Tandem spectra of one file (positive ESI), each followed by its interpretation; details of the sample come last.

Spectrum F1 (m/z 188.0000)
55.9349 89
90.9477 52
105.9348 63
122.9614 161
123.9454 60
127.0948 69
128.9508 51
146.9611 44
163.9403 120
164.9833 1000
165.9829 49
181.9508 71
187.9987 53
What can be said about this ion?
Reads as inorganic or metal-containing ion. Elutes at 133 s.

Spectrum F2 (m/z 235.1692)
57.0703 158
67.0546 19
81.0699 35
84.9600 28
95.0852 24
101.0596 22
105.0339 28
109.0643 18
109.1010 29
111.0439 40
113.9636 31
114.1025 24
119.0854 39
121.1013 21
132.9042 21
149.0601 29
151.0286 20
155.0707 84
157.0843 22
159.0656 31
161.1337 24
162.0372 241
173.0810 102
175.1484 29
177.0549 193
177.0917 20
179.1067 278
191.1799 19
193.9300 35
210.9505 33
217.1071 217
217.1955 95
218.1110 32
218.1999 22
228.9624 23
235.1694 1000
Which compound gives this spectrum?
Assigned ions: 179.1067 C11H15O2+, 119.0854 C9H11+, 111.0439 C6H7O2+, 57.0703 C4H9+. Ion C15H23O2+, likely [M+H]+ of C15H22O2; structure open. Elutes at 138 s.

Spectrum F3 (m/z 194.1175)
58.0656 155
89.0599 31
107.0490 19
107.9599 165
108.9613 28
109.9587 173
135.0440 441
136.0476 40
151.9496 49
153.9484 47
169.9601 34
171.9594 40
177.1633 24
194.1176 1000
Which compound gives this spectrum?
Ion C11H16NO2+, likely [M+H]+ of C11H15NO2; structure open. Class: Benzene and substituted derivatives. Elutes at 139 s.

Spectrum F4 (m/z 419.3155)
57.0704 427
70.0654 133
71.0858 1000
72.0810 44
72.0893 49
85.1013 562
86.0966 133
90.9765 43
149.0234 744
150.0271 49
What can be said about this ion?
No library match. No confident formula. Low-mass fragments fit 86.0966 C5H12N+, 85.1013 C6H13+, 71.0858 C5H11+, 70.0654 C4H8N+, 57.0704 C4H9+. Elutes at 142 s.

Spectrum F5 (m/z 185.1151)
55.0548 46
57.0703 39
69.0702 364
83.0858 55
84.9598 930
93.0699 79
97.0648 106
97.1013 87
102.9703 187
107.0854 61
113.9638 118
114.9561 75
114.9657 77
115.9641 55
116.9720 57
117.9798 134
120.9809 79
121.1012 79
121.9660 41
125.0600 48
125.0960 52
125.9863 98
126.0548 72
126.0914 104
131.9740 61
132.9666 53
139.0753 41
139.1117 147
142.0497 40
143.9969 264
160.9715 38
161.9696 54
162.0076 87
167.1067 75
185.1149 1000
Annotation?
Reads as inorganic or metal-containing ion. This scan alone may not settle the call. Elutes at 140 s.

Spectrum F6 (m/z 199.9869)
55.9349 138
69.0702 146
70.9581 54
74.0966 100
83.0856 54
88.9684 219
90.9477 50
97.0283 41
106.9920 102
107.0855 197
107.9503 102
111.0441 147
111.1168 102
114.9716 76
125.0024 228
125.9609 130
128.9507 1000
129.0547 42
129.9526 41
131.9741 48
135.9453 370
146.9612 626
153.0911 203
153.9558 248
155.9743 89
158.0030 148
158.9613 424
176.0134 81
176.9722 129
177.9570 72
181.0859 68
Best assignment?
Reads as inorganic or metal-containing ion. Elutes at 143 s.

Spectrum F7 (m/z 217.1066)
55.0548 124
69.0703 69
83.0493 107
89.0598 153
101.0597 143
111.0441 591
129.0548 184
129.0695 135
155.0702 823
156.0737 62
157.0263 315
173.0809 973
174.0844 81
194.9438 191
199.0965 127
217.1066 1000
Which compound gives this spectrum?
Fragments: 173.0809 C8H13O4+, 155.0702 C8H11O3+. Tentatively Lactone G (AA-DEG), O=C1CCCCC(=O)OCCOCCO1 or a related isomer (C10H16O5, [M+H]+). Elutes at 136 s.
Structure candidates for C10H16O5 [M+H]+, most likely first: Lactone G (AA-DEG), O=C1CCCCC(=O)OCCOCCO1: 49%; none of these: 51%

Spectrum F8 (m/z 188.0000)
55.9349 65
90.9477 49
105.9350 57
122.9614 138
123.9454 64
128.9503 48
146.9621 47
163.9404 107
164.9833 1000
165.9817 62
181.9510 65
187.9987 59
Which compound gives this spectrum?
Reads as inorganic or metal-containing ion. Elutes at 146 s.

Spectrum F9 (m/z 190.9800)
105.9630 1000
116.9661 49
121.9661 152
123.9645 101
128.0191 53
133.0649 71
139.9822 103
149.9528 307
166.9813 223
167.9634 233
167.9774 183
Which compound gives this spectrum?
Reads as inorganic or metal-containing ion. Elutes at 136 s.

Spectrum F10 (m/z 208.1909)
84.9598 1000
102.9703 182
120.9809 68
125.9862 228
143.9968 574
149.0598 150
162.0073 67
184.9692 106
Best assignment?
Best ion formula, uncertain: C10H26NO3+. This spectrum alone may not be enough to confirm it. Much of the strong signal is not assigned to this ion. Elutes at 138 s.

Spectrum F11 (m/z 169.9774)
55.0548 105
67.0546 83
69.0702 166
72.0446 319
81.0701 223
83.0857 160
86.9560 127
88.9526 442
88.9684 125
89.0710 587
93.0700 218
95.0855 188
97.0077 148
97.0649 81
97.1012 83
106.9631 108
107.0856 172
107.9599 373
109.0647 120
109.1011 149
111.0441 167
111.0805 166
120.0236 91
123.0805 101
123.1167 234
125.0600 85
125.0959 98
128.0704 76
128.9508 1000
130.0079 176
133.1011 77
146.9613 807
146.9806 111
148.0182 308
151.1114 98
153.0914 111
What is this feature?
Reads as metal adduct ion. Elutes at 149 s.

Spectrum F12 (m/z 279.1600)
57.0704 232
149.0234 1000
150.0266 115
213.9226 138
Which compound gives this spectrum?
Peaks explained: 149.0234 C8H5O3+, 57.0704 C4H9+. Ion C16H23O4+, likely [M+H]+ of C16H22O4; structure open. Elutes at 145 s.
Structure candidates for C16H22O4 [M+H]+, most likely first: Dibutyl phthalate, CCCCOC(=O)c1ccccc1C(=O)OCCCC: 30%; Diisobutyl phthalate, CC(C)COC(=O)c1ccccc1C(=O)OCC(C)C: 6%; none of these: 64%

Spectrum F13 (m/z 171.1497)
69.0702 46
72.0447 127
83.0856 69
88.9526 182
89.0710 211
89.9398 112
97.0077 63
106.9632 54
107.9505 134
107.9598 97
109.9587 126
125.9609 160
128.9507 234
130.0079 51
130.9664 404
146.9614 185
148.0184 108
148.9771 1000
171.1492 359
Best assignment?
Best ion formula, uncertain: C9H19N2O+. Much of the strong signal is not assigned to this ion. Elutes at 147 s.

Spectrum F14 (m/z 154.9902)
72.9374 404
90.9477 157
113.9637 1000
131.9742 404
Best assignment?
Reads as inorganic or metal-containing ion. Elutes at 145 s.

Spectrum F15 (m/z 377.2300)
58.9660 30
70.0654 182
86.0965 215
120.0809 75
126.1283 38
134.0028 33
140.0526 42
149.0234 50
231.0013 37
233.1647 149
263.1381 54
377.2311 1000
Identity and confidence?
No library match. Ranked ion formulas (unconfirmed): C17H33N2O7+ (75% of fragment height). Low-mass fragments fit 126.1283 C8H16N+, 120.0809 C8H10N+, 86.0965 C5H12N+, 70.0654 C4H8N+. Often a marker: 120.0809 (phenylalanine immonium), 86.0965 (leucine or isoleucine immonium), 70.0654 (proline immonium); isomers are possible. Elutes at 146 s.

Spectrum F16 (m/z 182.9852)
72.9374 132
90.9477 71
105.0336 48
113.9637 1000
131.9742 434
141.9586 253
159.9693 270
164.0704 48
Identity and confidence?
Reads as inorganic or metal-containing ion. Elutes at 140 s.

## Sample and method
Organism: Rattus norvegicus
Acquired on: Q Exactive
Material: feces
Study: ONR RatStudy
